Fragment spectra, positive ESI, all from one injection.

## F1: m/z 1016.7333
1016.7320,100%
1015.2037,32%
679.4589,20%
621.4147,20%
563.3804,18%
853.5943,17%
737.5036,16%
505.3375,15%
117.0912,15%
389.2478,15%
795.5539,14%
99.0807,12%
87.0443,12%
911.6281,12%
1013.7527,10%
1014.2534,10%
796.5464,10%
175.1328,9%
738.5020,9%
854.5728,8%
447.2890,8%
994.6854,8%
Small ions: 117.0912 C6H13O2+, 99.0807 C6H11O+, 87.0443 C4H7O2+. Eluted at 10.3 min.

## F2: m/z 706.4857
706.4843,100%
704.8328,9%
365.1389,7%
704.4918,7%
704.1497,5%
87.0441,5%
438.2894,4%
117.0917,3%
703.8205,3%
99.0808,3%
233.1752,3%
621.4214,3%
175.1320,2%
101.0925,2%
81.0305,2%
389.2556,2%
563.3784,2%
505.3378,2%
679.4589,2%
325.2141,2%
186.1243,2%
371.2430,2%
Small ions: 117.0917 C6H13O2+, 99.0808 C6H11O+, 87.0441 C4H7O2+. Eluted at 10.5 min.

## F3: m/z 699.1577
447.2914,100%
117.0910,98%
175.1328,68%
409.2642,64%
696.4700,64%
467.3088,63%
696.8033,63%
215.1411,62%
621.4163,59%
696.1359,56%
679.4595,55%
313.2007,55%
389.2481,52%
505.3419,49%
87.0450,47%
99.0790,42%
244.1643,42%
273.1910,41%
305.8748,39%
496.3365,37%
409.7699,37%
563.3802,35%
Small ions: 117.0910 C6H13O2+. Eluted at 10.5 min.

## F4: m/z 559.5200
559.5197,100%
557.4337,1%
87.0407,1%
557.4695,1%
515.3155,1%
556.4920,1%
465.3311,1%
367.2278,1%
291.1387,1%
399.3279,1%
Tentative composition C34H68N2NaO2+. This ion alone may not settle the call. Eluted at 10.4 min.

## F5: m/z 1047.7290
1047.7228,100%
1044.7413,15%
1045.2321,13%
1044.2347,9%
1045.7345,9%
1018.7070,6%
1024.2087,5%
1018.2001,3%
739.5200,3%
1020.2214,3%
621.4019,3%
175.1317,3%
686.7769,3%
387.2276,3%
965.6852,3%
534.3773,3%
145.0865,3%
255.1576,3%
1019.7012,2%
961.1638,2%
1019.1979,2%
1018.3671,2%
Losses from the precursor: C2H4 to 1019.7012. Small ions: 145.0865 C7H13O3+. Eluted at 10.4 min.

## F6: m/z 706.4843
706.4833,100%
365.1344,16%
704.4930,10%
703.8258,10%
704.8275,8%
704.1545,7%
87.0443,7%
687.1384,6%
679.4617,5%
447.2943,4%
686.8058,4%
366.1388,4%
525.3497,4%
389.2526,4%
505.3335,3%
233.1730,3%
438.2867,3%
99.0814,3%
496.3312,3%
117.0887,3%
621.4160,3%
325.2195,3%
Small ions: 87.0443 C4H7O2+. Eluted at 10.4 min.

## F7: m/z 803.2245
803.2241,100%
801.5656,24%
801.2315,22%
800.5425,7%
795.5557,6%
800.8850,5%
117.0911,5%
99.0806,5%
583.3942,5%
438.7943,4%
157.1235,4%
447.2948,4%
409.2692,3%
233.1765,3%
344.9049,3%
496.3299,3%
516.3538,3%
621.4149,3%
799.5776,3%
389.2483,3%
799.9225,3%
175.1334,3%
Small ions: 117.0911 C6H13O2+, 99.0806 C6H11O+. Eluted at 10.3 min.

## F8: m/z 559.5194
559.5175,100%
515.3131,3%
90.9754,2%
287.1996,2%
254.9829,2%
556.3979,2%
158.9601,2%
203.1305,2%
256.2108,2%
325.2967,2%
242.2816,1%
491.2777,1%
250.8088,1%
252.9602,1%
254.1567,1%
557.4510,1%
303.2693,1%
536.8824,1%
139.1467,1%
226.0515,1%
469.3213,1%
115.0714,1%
Tentative composition C34H68N2NaO2+. This ion alone may not settle the call. Eluted at 10.4 min.

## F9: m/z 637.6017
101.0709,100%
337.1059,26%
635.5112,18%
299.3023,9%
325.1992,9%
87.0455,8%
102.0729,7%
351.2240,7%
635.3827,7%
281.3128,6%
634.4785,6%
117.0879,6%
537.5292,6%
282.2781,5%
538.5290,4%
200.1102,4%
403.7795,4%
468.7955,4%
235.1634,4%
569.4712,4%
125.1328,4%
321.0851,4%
Reads as inorganic or metal-containing ion. This scan alone may not settle the call. (p = 0.76). Eluted at 10.5 min.

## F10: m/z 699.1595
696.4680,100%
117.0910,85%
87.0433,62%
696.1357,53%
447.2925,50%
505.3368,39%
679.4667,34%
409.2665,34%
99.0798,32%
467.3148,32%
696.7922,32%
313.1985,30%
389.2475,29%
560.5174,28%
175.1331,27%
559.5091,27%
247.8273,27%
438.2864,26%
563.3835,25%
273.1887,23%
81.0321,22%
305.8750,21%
Small ions: 117.0910 C6H13O2+. Eluted at 10.5 min.

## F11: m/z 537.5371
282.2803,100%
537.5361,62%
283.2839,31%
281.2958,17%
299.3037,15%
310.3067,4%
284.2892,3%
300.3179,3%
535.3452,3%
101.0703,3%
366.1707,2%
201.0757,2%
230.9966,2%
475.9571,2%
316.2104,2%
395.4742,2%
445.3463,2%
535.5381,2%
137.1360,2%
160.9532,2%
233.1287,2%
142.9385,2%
Tentatively N-[2-(hexadecanoylamino)ethyl]hexadecanamide, CCCCCCCCCCCCCCCC(=O)NCCNC(=O)CCCCCCCCCCCCCCC or a related isomer (C34H68N2O2, [M+H]+). This scan alone may not settle the call. (p = 0.69). Eluted at 10.4 min.
Peak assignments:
  m/z 537.5361 precursor
  m/z 282.2803 C18H36NO+
  m/z 281.2958 C18H37N2+
Ranked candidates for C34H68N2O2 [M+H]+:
  N-[2-(hexadecanoylamino)ethyl]hexadecanamide, CCCCCCCCCCCCCCCC(=O)NCCNC(=O)CCCCCCCCCCCCCCC, p=0.69
  not listed, p=0.31

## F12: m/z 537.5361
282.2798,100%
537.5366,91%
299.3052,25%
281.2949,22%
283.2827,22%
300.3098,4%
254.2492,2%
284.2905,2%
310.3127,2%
Tentatively N-[2-(hexadecanoylamino)ethyl]hexadecanamide, CCCCCCCCCCCCCCCC(=O)NCCNC(=O)CCCCCCCCCCCCCCC or a related isomer (C34H68N2O2, [M+H]+). Class: Fatty Acyls. (p = 0.68). Eluted at 10.5 min.
Peak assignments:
  m/z 537.5366 precursor
  m/z 299.3052 C18H39N2O+
  m/z 282.2798 C18H36NO+
  m/z 281.2949 C18H37N2+
Ranked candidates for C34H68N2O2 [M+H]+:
  N-[2-(hexadecanoylamino)ethyl]hexadecanamide, CCCCCCCCCCCCCCCC(=O)NCCNC(=O)CCCCCCCCCCCCCCC, p=0.68
  not listed, p=0.32

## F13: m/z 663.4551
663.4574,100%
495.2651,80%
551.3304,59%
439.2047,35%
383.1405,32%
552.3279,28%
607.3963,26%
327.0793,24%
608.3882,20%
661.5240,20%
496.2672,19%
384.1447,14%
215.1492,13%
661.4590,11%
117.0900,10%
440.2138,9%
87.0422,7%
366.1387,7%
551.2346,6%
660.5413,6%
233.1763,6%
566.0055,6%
[M+H]+ of C42H63O4P, probably Tris(2,4-di-tert-butylphenyl)phosphate, CC(C)(C)c1ccc(OP(=O)(Oc2ccc(C(C)(C)C)cc2C(C)(C)C)Oc2ccc(C(C)(C)C)cc2C(C)(C)C)c(C(C)(C)C)c1. (p = 0.78). Eluted at 10.3 min.
Peak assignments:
  m/z 663.4574 precursor
  m/z 551.3304 C34H48O4P+
  m/z 495.2651 C30H40O4P+
  m/z 439.2047 C26H32O4P+
  m/z 383.1405 C22H24O4P+
Ranked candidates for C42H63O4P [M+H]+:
  Tris(2,4-di-tert-butylphenyl)phosphate, CC(C)(C)c1ccc(OP(=O)(Oc2ccc(C(C)(C)C)cc2C(C)(C)C)Oc2ccc(C(C)(C)C)cc2C(C)(C)C)c(C(C)(C)C)c1, p=0.78
  not listed, p=0.22

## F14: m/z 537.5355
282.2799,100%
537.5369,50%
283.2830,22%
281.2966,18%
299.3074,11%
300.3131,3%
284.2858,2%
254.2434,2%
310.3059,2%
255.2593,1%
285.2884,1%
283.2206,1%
Tentatively N-[2-(hexadecanoylamino)ethyl]hexadecanamide, CCCCCCCCCCCCCCCC(=O)NCCNC(=O)CCCCCCCCCCCCCCC or a related isomer (C34H68N2O2, [M+H]+). Class: Fatty Acyls. (p = 0.68). Eluted at 10.4 min.
Peak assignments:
  m/z 537.5369 precursor
  m/z 282.2799 C18H36NO+
Ranked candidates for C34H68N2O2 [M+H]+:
  N-[2-(hexadecanoylamino)ethyl]hexadecanamide, CCCCCCCCCCCCCCCC(=O)NCCNC(=O)CCCCCCCCCCCCCCC, p=0.68
  not listed, p=0.32

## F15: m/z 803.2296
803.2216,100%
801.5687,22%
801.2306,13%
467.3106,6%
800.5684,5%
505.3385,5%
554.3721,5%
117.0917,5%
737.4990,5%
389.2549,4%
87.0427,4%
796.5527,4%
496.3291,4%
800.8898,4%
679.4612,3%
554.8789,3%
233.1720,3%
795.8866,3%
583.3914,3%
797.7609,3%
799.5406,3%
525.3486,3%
Small ions: 117.0917 C6H13O2+. Eluted at 10.3 min.

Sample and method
Organism: Homo sapiens
Acquired on: maXis
Preparation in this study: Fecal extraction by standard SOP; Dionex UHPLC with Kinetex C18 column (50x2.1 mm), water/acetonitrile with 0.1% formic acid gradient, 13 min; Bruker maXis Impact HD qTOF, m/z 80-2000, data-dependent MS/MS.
Material: feces
Data set: Danone fermentation study
